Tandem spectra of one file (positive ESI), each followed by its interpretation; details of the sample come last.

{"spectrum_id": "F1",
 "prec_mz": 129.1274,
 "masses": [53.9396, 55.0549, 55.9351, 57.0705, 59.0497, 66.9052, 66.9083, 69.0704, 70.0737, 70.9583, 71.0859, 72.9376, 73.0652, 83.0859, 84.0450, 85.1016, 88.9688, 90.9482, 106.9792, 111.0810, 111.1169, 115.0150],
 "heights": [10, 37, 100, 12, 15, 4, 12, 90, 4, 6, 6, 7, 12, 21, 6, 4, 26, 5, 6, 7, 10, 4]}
Likely formula C8H16O ([M+H]+, ion C8H17O+). Confidence 0.98. Observed at 2 s.
Peak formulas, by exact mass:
- 55.0549: C4H7+ (C4H10O lost)
- 57.0705: C4H9+ (C4H8O lost)
- 59.0497: C3H7O+ (C5H10 lost)
- 69.0704: C5H9+ (C3H8O lost)
- 71.0859: C5H11+ (C3H6O lost)
- 73.0652: C4H9O+ (C4H8 lost)
- 83.0859: C6H11+ (C2H6O lost)
- 85.1016: C6H13+ (C2H4O lost)
- 111.1169: C8H15+ (H2O lost)
Structure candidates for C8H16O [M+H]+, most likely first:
- 6% 1-Octen-3-ol, C=CC(O)CCCCC
- 4% 2,5-dimethylhexanal, CC(C)CCC(C)C=O
- 3% 2-methylheptanal, CCCCCC(C)C=O
- 87% none of these

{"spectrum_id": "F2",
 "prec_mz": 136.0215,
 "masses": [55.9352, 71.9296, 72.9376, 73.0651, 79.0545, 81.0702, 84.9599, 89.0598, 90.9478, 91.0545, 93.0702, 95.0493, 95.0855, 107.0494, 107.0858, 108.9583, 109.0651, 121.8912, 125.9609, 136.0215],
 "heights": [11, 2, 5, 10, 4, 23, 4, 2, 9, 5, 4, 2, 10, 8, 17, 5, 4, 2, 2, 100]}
Not annotated. Observed at 39 s.

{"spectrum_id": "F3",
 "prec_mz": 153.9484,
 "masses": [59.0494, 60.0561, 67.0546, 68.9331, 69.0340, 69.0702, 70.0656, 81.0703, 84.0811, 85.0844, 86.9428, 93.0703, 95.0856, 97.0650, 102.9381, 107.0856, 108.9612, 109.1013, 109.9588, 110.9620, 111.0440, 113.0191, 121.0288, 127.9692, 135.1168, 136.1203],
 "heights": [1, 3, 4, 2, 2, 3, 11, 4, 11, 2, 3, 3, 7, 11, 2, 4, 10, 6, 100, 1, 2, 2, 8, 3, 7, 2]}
Losses from the precursor: CO2 to 109.9588. Observed at 43 s.

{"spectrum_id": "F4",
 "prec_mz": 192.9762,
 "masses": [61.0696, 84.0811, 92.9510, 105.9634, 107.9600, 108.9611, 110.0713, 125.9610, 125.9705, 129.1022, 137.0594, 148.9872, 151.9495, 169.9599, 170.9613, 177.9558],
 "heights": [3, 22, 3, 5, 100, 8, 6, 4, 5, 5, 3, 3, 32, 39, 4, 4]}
Reads as inorganic or metal-containing ion. Confidence 0.80. Observed at 43 s.

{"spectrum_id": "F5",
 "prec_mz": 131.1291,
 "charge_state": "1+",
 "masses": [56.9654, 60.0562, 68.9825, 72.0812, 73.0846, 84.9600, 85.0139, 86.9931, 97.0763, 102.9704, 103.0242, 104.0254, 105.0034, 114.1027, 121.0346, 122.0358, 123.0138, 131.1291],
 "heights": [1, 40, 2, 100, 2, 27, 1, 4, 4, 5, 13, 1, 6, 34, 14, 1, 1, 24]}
[M+H]+ of C5H14N4; best candidate, uncertain: Agmatine, N=C(N)NCCCCN. This spectrum alone may not be enough to confirm it. Confidence 0.56. Observed at 45 s.
Peak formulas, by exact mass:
- 72.0812: C4H10N+ (CH5N3 lost)
- 114.1027: C5H12N3+ (NH3 lost)
- 131.1291: precursor
Structure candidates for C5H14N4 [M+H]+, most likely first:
- 56% Agmatine, N=C(N)NCCCCN
- 3% 2-(3-aminobutyl)guanidine, CC(N)CCN=C(N)N
- 41% none of these

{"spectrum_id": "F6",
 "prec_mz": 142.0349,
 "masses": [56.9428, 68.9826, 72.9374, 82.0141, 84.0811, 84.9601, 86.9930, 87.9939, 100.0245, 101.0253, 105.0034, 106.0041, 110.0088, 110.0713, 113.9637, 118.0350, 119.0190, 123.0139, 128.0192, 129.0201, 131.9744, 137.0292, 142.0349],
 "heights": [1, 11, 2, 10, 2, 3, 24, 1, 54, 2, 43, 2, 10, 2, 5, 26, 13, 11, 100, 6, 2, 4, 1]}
Losses from the precursor: CH4O to 110.0088, C2H2O to 100.0245, C2H4O2 to 82.0141. Observed at 45 s.

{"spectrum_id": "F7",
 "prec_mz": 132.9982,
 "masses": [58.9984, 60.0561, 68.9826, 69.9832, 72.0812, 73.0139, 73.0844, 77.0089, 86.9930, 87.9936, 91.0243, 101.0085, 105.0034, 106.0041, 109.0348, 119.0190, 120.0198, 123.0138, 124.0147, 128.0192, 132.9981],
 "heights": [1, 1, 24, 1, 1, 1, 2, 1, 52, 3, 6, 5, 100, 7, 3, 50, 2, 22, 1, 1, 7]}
Probably not a sample metabolite as such: magnesium adduct ion, MgC2H5O5+. Confidence 0.77. Observed at 45 s.

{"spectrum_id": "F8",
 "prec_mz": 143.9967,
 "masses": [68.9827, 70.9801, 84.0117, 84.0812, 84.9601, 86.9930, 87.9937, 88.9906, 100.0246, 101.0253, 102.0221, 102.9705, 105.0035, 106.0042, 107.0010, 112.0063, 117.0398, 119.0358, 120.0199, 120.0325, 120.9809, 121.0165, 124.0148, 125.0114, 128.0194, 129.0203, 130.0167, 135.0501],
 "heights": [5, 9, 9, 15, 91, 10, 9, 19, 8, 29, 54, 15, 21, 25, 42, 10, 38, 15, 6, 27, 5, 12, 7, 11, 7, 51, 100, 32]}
No annotation. Observed at 49 s.

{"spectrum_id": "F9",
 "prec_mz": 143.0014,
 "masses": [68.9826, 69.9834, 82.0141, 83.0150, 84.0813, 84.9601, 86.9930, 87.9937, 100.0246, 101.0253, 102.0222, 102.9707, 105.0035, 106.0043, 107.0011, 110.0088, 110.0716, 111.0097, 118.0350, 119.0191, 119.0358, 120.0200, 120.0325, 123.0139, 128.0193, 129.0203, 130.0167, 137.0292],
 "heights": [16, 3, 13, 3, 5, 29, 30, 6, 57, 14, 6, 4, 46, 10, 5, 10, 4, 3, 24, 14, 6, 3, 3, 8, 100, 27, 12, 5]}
Probably not a sample metabolite as such: magnesium adduct ion, MgC4H7O2S+. Confidence 0.67. Observed at 49 s.

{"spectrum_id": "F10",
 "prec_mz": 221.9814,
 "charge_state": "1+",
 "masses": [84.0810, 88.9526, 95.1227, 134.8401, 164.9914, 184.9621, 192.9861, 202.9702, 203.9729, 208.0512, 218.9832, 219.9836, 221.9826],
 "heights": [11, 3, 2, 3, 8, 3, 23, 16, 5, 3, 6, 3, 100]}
Reads as inorganic or metal-containing ion. Confidence 0.80. Observed at 49 s.

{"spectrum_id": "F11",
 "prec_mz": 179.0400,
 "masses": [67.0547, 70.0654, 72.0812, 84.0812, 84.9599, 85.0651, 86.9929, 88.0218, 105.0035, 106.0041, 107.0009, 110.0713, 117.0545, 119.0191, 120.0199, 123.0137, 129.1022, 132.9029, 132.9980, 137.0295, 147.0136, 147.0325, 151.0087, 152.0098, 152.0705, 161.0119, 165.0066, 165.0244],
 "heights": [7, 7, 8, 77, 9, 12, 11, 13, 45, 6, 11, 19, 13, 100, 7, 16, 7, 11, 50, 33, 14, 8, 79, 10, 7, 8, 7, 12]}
Losses from the precursor: C2H4 to 151.0087, C2H2O to 137.0295, C2H6O to 132.9980, C2H4O2 to 119.0191. Observed at 50 s.

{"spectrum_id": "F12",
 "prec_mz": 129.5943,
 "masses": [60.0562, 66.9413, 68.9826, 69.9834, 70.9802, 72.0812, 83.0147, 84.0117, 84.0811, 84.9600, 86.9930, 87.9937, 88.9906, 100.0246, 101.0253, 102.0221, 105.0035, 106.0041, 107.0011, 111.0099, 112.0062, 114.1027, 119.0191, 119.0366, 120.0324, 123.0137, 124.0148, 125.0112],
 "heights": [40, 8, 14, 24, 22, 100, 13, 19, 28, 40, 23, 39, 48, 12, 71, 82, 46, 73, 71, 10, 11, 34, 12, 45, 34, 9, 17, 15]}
No confident match or formula. Observed at 50 s.

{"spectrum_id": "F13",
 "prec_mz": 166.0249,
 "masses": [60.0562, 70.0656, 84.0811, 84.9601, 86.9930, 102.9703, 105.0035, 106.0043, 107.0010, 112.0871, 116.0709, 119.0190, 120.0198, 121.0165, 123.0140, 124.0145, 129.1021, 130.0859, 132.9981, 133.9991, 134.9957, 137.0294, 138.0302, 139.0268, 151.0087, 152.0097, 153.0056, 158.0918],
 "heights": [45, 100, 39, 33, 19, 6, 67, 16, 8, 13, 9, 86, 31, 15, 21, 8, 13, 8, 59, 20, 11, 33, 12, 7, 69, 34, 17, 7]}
Low-mass fragments fit 70.0656 C4H8N+. Observed at 51 s.

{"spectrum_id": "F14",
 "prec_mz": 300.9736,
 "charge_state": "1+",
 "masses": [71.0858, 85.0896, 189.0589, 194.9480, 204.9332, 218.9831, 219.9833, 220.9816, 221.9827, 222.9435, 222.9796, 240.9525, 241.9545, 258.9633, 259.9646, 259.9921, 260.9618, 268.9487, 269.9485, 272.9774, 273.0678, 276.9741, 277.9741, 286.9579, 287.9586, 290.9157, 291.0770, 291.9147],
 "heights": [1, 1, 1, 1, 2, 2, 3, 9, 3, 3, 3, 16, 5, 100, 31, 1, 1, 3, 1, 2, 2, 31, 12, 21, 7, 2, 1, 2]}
Reads as inorganic or metal-containing ion. Confidence 0.80. Observed at 51 s.

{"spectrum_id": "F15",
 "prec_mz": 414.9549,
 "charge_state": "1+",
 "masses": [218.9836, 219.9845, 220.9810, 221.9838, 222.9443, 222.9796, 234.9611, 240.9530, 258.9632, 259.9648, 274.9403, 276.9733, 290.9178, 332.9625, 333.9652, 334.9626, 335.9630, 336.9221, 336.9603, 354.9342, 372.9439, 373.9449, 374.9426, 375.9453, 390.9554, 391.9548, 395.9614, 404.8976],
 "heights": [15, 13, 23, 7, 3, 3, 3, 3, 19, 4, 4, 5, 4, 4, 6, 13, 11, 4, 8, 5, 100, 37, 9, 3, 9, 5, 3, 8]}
Reads as inorganic or metal-containing ion. Confidence 0.80. Observed at 53 s.

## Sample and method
Species: Pavona decussata
Mass spectrometer: ThermoTM Q-ExactiveTM mass spectrometer
Preparation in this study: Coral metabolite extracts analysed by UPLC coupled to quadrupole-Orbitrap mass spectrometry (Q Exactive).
Material: coral
Data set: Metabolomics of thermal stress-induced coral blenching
